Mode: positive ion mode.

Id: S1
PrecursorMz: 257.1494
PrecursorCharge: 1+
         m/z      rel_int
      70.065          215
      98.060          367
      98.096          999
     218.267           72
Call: C12H21N2O4+; most likely C12H20N2O4 as [M+H]+. No structure assigned. Likely class: Carboxylic acids and derivatives. tR 1177 s. Energy setting: 50.
Peak formulas, by exact mass: 98.096 = C6H12N+ loss of C6H9NO4 | 98.060 = C5H8NO+ loss of C7H13NO3 | 70.065 = C4H8N+ loss of C8H13NO4
Possible structures for C12H20N2O4 [M+H]+ (probability): CCC(C)C(NC(=O)CN1CCCC1=O)C(=O)O 10% | CC(C)CC(NC(=O)C1CCCN1C=O)C(=O)O (in silico) 6% | CCC(C)C(NC(=O)C1CCCN1C=O)C(=O)O (in silico) 5% | CC(C)CC(NC(=O)CN1CCCC1=O)C(=O)O 3% | not listed 76%

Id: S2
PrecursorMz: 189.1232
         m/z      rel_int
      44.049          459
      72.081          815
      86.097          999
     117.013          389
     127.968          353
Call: C8H17N2O3+; most likely C8H16N2O3 as [M+H]+. No structure assigned. Likely class: Carboxylic acids and derivatives. tR 1177 s. Energy setting: 50.
Peak formulas, by exact mass: 86.097 = C5H12N+ loss of C3H5NO3 | 72.081 = C4H10N+ loss of C4H7NO3 | 44.049 = C2H6N+ loss of C6H11NO3

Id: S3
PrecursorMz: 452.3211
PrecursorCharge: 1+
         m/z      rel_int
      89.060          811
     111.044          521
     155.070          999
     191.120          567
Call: [M+NH4]+ of C22H42O8; a weak lead is Bis[2-(2-butoxyethoxy)ethyl] hexandioate, CCCCOCCOCCOC(=O)CCCCC(=O)OCCOCCOCCCC or something close to it. tR 1177 s. Energy setting: 50.
Peak formulas, by exact mass: 155.070 = C8H11O3+ | 111.044 = C6H7O2+ | 89.060 = C4H9O2+
Possible structures for C22H42O8 [M+NH4]+ (probability): CCCCCCCCCCCC(=O)OCC(O)C1OCC(OCCO)C1OCCO 30% | Bis[2-(2-butoxyethoxy)ethyl] hexandioate, CCCCOCCOCCOC(=O)CCCCC(=O)OCCOCCOCCCC 7% | not listed 63%

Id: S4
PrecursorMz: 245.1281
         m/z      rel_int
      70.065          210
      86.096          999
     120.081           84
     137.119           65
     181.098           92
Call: [M+H]+ of C14H16N2O2; a weak lead is cyclo(L-Phe-D-Pro), O=C1NC(Cc2ccccc2)C(=O)N2CCCC12 or something close to it. The spectrum may be mixed. tR 1177 s. Energy setting: 50.
Peak formulas, by exact mass: 181.098 = C9H13N2O2+ loss of C5H4 | 120.081 = C8H10N+ loss of C6H7NO2 | 86.096 = C5H12N+ loss of C9H5NO2 | 70.065 = C4H8N+ loss of C10H9NO2
Possible structures (probability): cyclo(L-Phe-D-Pro), O=C1NC(Cc2ccccc2)C(=O)N2CCCC12 as [M+H]+ 69% | Prolylyphenylalanine, O=C(O)C(Cc1ccccc1)NC(=O)C1CCCN1 as [M+H-H2O]+ 6% | not listed 25%

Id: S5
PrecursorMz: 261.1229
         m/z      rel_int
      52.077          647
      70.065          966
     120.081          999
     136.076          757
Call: C14H17N2O3+; most likely C14H16N2O3 as [M+H]+. No structure assigned. Likely class: Carboxylic acids and derivatives. tR 1177 s. Energy setting: 50.
Peak formulas, by exact mass: 136.076 = C8H10NO+ loss of C6H7NO2 | 120.081 = C8H10N+ loss of C6H7NO3 | 70.065 = C4H8N+ loss of C10H9NO3
Possible structures for C14H16N2O3 [M+H]+ (probability): cyclo(tyrosyl-prolyl), O=C1NC(Cc2ccc(O)cc2)C(=O)N2CCCC12 43% | not listed 57%

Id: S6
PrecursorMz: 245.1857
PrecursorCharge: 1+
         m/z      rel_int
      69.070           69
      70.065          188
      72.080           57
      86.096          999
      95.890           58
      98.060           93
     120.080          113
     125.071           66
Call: [M+H]+ of C12H24N2O3; a weak lead is H-Leu-Ile-OH, CCC(C)C(NC(=O)C(N)CC(C)C)C(=O)O or something close to it. tR 1177 s. Energy setting: 50.
Peak formulas, by exact mass: 125.071 = C6H9N2O+ loss of C6H16O2 | 120.080 = C8H10N+ loss of C4H15NO3 | 98.060 = C5H8NO+ loss of C7H17NO2 | 86.096 = C5H12N+ loss of C7H13NO3 | 72.080 = C4H10N+ loss of C8H15NO3 | 70.065 = C4H8N+ loss of C8H17NO3 | 69.070 = C5H9+ loss of C7H16N2O3

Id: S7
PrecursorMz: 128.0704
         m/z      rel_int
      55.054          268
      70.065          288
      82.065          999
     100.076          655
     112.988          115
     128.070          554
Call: C6H10NO2+; most likely C6H9NO2 as [M+H]+. No structure assigned. tR 1178 s. Energy setting: 50.
Peak formulas, by exact mass: 128.070 = C6H10NO2+ (precursor) | 100.076 = C5H10NO+ loss of CO | 82.065 = C5H8N+ loss of CH2O2 | 70.065 = C4H8N+ loss of C2H2O2 | 55.054 = C4H7+ loss of C2H3NO2
Possible structures for C6H9NO2 [M+H]+ (probability): 3,5-dimethyl-2,3-dihydro-1,4-oxazin-6-one, CC1=NC(C)COC1=O 28% | not listed 72%

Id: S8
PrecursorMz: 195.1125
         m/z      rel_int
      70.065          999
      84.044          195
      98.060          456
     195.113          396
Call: C10H15N2O2+; most likely C10H14N2O2 as [M+H]+. No structure assigned. tR 1178 s. Energy setting: 50.
Peak formulas, by exact mass: 195.113 = C10H15N2O2+ (precursor) | 98.060 = C5H8NO+ loss of C5H7NO | 84.044 = C4H6NO+ loss of C6H9NO | 70.065 = C4H8N+ loss of C6H7NO2
Possible structures for C10H14N2O2 [M+H]+ (probability): O=C1C2CCCN2C(=O)C2CCCN12 37% | not listed 63%

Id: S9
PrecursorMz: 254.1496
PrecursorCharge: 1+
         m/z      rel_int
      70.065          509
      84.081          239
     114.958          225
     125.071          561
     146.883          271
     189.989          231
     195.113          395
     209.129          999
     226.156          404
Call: Tentative composition C12H20N3O3+. A better scan would help confirm this. tR 1178 s. Energy setting: 50.

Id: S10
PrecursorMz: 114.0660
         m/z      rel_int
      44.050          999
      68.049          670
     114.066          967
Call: Tentatively Creatinine, CN1CC(=O)NC1=N (C4H7N3O, [M+H]+). The spectrum may be mixed. tR 1178 s. Energy setting: 50.
Peak formulas, by exact mass: 114.066 = C4H8N3O+ (precursor) | 44.050 = C2H6N+ loss of C2H2N2O
Possible structures for C4H7N3O [M+H]+ (probability): Creatinine, CN1CC(=O)NC1=N 51% | not listed 49%

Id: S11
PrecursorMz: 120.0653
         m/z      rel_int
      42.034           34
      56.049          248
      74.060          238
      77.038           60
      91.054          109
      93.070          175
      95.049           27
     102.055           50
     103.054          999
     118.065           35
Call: Ion formula C4H10NO3+; adduct and structure open. tR 1178 s. Energy setting: 50.

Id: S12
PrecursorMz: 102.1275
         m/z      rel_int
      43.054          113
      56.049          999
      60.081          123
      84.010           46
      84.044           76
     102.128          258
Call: C6H16N+; most likely C6H15N as [M+H]+. No structure assigned. The spectrum may be mixed. tR 1178 s. Energy setting: 50.

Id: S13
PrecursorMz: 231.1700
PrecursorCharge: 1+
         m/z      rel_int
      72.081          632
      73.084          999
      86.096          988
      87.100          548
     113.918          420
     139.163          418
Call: Ion formula C11H23N2O3+; adduct and structure open. Some main peaks are unassigned, so the spectrum may be mixed. tR 1179 s. Energy setting: 50.

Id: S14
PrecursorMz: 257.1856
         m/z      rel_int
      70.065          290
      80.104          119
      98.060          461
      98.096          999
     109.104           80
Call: Tentative composition C13H25N2O3+. The spectrum may be mixed. tR 1179 s. Energy setting: 50.
Peak formulas, by exact mass: 98.096 = C6H12N+ loss of C7H13NO3 | 98.060 = C5H8NO+ loss of C8H17NO2 | 70.065 = C4H8N+ loss of C9H17NO3

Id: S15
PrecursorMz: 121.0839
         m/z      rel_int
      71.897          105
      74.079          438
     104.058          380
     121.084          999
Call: Tentative composition C8H10N+. What was isolated is the M+1 isotope of that ion. The spectrum may be mixed. tR 1179 s. Energy setting: 50.

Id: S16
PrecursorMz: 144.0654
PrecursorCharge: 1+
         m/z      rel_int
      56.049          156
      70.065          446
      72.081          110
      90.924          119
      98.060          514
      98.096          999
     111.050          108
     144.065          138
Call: C6H10NO3+; most likely C6H9NO3 as [M+H]+. No structure assigned. The spectrum may be mixed. tR 1180 s. Energy setting: 50.
Peak formulas, by exact mass: 144.065 = C6H10NO3+ (precursor) | 98.060 = C5H8NO+ loss of CH2O2 | 72.081 = C4H10N+ loss of C2O3 | 70.065 = C4H8N+ loss of C2H2O3 | 56.049 = C3H6N+ loss of C3H4O3

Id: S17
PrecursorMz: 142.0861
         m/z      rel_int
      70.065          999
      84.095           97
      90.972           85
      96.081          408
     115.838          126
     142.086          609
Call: C7H12NO2+; most likely C7H11NO2 as [M+H]+. No structure assigned. tR 1180 s. Energy setting: 50.
Peak formulas, by exact mass: 142.086 = C7H12NO2+ (precursor) | 96.081 = C6H10N+ loss of CH2O2 | 70.065 = C4H8N+ loss of C3H4O2

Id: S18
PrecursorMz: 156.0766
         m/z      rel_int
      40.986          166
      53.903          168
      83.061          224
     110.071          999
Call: C6H10N3O2+; most likely C6H9N3O2 as [M+H]+. No structure assigned. Likely class: Carboxylic acids and derivatives. tR 1180 s. Energy setting: 50.
Peak formulas, by exact mass: 110.071 = C5H8N3+ loss of CH2O2 | 83.061 = C4H7N2+ loss of C2H3NO2
Possible structures for C6H9N3O2 [M+H]+ (probability): histidine, NC(Cc1c[nH]cn1)C(=O)O 43% | not listed 57%

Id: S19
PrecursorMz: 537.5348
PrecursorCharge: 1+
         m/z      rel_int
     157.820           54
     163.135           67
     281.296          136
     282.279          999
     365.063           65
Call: C34H69N2O2+; most likely C34H68N2O2 as [M+H]+. No structure assigned. tR 1180 s. Energy setting: 50.
Peak formulas, by exact mass: 282.279 = C18H36NO+ | 281.296 = C18H37N2+
Possible structures for C34H68N2O2 [M+H]+ (probability): N-[2-(hexadecanoylamino)ethyl]hexadecanamide, CCCCCCCCCCCCCCCC(=O)NCCNC(=O)CCCCCCCCCCCCCCC 47% | 2-hexyl-N-[2-(2-hexyldecanoylamino)ethyl]decanamide, CCCCCCCCC(CCCCCC)C(=O)NCCNC(=O)C(CCCCCC)CCCCCCCC 7% | not listed 46%

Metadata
Organism or sample type: Escherichia coli
Acquired on: Thermo Orbitrap Exploris 240
Run details: time: 0 h; dose: 4x MIC; strain: clinical isolate; material: culture supernatant
Study: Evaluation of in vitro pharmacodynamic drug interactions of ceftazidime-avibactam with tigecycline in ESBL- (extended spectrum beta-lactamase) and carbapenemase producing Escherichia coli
